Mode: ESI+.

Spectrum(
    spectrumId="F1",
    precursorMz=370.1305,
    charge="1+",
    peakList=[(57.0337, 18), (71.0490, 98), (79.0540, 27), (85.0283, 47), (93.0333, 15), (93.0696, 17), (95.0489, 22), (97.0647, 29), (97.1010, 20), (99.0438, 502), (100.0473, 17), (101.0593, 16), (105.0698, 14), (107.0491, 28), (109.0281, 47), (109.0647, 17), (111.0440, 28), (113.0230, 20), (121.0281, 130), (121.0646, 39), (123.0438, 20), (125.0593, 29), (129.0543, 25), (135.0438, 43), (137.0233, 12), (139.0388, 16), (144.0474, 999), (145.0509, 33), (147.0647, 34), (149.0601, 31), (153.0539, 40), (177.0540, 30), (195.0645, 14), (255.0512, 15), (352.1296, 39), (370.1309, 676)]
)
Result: Formula candidates: C17H24NO6S+, score 0.70. Under C17H24NO6S+: assigned ions: 144.0474 C6H10NOS+, 121.0281 C7H5O2+, 99.0438 C5H7O2+. RT 0.8 min.

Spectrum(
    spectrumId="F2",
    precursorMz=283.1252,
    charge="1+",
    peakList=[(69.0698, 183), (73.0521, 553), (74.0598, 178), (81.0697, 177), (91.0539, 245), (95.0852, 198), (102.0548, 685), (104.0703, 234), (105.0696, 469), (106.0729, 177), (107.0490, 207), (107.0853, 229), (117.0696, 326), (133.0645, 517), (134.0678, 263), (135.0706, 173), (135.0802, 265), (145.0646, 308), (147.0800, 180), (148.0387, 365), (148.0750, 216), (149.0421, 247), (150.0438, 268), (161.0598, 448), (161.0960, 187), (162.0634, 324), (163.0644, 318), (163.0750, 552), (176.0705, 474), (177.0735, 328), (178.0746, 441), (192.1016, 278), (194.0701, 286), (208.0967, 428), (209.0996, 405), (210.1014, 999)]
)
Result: Fragments with one fitting formula: 117.0696 C9H9+, 105.0696 C8H9+, 102.0548 C4H8NO2+. RT 1.1 min.

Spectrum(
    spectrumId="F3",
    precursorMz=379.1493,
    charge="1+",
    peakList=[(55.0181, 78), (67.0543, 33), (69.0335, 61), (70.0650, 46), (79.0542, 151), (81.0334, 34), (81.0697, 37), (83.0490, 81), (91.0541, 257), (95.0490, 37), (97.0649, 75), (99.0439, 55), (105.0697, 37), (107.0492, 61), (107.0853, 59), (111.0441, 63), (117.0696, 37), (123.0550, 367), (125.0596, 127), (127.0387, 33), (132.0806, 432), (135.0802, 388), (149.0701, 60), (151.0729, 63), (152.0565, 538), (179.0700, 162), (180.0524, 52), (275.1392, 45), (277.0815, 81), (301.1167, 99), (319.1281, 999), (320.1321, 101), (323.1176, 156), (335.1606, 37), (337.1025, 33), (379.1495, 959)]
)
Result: Neutral losses: C2H4O2 to 319.1281. Fragments with one fitting formula: 135.0802 C9H11O+, 132.0806 C9H10N+, 123.0550 C6H7N2O+. RT 0.6 min.

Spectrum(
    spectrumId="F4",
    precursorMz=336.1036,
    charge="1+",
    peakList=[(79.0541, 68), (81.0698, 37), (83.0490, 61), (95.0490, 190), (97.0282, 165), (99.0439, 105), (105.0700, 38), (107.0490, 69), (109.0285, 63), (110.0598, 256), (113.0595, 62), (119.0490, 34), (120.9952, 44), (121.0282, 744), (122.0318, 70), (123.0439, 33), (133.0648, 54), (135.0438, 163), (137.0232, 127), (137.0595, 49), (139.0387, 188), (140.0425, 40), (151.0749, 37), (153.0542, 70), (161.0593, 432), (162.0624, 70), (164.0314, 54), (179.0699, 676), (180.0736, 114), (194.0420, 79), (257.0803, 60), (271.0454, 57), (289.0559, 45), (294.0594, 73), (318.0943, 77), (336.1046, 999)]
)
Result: Neutral losses: H2O to 318.0943. Fragment formulas: 179.0699 C10H11O3+, 161.0593 C10H9O2+, 121.0282 C7H5O2+. Ion formula probably C17H16F2NO4+. Confidence 0.57. RT 0.9 min.

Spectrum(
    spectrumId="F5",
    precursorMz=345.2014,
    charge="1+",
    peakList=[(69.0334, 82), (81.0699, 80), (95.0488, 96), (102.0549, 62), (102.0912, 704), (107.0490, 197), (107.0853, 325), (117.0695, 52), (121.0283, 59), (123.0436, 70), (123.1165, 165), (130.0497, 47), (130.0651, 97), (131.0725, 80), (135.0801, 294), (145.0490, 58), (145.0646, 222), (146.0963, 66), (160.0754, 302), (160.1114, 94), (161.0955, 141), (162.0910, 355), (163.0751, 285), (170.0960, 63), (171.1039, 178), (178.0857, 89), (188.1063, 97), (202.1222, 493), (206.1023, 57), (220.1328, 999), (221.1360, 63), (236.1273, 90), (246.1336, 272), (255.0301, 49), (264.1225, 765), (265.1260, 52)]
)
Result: Formula candidates: C16H29N2O6+, score 0.69. The first would be C16H28N2O6 as [M+H]+. Under C16H29N2O6+: assigned ions: 264.1225 C14H18NO4+, 220.1328 C13H18NO2+. RT 0.6 min.

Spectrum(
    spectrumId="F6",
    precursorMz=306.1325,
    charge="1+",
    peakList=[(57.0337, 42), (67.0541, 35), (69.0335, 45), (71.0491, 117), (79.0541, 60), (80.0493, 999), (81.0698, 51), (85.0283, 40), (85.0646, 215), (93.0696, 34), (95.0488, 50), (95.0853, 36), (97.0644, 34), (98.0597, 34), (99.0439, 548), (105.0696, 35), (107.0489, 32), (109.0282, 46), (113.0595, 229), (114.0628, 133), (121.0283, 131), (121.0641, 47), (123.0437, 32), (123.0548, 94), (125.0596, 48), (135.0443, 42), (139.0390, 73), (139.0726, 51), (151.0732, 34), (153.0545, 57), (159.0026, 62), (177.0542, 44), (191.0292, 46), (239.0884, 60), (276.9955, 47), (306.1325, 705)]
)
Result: Formula candidates: C16H20NO5+, score 0.66. The first would be C16H19NO5 as [M+H]+. Under C16H20NO5+: fragments: 121.0283 C7H5O2+, 113.0595 C6H9O2+, 99.0439 C5H7O2+, 85.0646 C5H9O+, 80.0493 C5H6N+, 71.0491 C4H7O+. RT 0.5 min.

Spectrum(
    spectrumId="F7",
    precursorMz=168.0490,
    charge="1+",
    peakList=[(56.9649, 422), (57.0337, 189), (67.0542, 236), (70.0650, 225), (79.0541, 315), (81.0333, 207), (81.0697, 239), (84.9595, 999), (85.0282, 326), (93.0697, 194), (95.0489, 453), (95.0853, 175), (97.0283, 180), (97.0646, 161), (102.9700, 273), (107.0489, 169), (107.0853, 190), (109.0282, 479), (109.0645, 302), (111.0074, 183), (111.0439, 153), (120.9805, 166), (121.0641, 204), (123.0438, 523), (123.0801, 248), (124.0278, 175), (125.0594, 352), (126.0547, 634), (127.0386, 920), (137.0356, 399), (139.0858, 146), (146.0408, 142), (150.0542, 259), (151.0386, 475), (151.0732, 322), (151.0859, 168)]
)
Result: Fragments with one fitting formula: 109.0645 C7H9O+, 95.0489 C6H7O+, 79.0541 C6H7+. RT 0.8 min.

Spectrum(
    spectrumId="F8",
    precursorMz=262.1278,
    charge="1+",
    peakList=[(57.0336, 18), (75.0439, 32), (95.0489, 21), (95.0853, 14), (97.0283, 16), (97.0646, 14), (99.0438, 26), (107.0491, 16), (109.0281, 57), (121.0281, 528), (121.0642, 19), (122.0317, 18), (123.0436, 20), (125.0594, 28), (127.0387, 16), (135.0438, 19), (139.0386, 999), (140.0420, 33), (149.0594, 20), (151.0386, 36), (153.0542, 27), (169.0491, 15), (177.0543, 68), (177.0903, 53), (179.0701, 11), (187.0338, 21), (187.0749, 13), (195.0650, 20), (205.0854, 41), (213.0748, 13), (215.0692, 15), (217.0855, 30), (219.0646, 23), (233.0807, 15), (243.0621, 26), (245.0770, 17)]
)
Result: Fragment formulas: 177.0543 C10H9O3+, 139.0386 C7H7O3+, 121.0281 C7H5O2+, 109.0281 C6H5O2+. Ion formula probably C11H20NO6+. Confidence 0.83. RT 0.8 min.

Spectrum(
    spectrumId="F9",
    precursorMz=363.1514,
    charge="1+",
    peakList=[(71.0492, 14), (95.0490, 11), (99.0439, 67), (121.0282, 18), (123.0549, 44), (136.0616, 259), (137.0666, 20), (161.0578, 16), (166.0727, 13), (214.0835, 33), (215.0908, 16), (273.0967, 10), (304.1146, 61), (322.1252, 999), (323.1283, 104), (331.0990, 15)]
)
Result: Ion formula probably C16H24N2NaO6+. Another ion of the same compound would help confirm this. Confidence 0.56. RT 0.7 min.

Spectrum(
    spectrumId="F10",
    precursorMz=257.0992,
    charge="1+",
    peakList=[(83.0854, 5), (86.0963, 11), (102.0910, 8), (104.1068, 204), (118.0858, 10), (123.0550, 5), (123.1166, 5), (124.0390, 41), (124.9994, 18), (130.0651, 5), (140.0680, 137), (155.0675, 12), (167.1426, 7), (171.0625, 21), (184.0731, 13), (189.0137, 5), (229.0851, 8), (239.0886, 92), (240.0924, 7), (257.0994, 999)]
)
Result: Neutral losses: H2O to 239.0886. Fragments with one fitting formula: 124.0390 C6H6NO2+, 104.1068 C5H14NO+, 86.0963 C5H12N+. RT 0.3 min.

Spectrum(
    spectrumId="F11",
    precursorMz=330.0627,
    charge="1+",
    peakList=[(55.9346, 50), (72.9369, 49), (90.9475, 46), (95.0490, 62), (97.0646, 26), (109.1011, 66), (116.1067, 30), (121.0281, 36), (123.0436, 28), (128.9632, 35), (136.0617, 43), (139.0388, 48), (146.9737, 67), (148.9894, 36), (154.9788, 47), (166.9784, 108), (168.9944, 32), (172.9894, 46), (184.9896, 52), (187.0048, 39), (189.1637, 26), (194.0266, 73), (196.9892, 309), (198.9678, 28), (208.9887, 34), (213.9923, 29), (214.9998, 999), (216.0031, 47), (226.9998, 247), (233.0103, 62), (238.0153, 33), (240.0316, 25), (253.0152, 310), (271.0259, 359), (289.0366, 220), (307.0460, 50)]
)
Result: Fragments with one fitting formula: 109.1011 C8H13+, 95.0490 C6H7O+. Formula candidates: C13H16NO7S+, score 0.17. RT 0.4 min.

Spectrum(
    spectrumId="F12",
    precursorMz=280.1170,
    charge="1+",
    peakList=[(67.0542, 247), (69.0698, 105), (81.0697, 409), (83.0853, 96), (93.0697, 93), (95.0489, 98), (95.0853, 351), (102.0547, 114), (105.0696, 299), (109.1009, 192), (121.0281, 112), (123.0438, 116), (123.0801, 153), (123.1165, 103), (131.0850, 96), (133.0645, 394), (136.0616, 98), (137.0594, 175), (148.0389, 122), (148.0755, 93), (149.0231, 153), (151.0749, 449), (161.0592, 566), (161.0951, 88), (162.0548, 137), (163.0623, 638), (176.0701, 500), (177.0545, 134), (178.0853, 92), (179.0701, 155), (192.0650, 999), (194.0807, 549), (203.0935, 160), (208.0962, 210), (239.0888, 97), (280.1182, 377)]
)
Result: Neutral losses: C5H7NO3 to 151.0749. Ion formula probably C14H18NO5+. A better scan would help confirm this. Confidence 0.75. RT 0.9 min.

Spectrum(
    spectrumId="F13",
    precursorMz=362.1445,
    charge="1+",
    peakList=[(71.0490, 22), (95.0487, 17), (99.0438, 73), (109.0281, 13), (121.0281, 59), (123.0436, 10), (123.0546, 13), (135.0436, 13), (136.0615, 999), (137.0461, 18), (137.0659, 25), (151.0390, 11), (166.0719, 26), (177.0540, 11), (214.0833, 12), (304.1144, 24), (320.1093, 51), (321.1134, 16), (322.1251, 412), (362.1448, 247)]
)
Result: Assigned ions: 136.0615 C5H6N5+, 121.0281 C7H5O2+, 99.0438 C5H7O2+. Ion formula probably C16H20N5O5+. Confidence 0.51. RT 0.8 min.

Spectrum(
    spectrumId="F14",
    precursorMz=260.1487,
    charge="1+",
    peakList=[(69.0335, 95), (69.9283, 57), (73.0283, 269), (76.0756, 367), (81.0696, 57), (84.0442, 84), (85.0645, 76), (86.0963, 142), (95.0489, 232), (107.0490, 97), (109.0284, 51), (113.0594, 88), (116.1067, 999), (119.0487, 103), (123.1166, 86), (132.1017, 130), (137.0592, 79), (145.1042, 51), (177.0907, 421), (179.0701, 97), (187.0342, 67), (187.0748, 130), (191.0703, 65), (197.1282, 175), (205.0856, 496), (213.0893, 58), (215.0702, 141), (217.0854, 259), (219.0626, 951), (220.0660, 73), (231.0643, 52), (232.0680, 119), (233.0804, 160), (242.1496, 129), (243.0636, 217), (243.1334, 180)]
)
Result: Ion formula probably C12H22NO5+. A better scan would help confirm this. RT 0.6 min.

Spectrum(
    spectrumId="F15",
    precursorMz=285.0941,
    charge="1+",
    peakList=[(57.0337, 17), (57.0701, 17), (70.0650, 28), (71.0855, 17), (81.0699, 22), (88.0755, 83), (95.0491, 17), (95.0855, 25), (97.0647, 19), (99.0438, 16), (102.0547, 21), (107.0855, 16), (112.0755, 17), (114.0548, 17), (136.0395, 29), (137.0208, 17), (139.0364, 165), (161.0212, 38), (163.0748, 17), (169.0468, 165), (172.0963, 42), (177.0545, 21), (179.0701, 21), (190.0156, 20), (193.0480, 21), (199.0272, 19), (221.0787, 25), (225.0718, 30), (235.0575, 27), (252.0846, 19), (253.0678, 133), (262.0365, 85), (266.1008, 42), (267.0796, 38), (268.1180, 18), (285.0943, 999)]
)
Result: Neutral losses: CH4O to 253.0678, CH2O2 + H2O to 221.0787, C6H10O4 to 139.0364. Fragments with one fitting formula: 95.0855 C7H11+, 88.0755 C4H10NO+, 70.0650 C4H8N+. RT 0.6 min.

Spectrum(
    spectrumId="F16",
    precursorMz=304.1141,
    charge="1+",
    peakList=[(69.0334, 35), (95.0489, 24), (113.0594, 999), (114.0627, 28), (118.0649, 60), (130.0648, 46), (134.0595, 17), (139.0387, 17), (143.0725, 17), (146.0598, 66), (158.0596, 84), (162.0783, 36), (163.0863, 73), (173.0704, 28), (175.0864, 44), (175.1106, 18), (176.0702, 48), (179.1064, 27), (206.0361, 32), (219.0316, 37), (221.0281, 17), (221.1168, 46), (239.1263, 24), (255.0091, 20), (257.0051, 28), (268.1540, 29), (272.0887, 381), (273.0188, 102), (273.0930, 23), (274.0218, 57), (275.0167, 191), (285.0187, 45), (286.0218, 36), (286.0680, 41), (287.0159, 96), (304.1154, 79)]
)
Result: Neutral losses: CH4O to 272.0887. Fragment formulas: 272.0887 C13H15NNaO4+, 158.0596 C10H8NO+, 146.0598 C9H8NO+, 113.0594 C6H9O2+. Ion formula probably C14H19NNaO5+. Confidence 0.52. RT 1.0 min.

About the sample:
Source: Alternaria
MS platform: Q Exactive
Time: 3 weeks
Material: fungal culture extract
Extract: ethyl acetate
Method: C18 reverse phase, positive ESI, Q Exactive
Data set: Chemical and Genetic Fungal Diversity
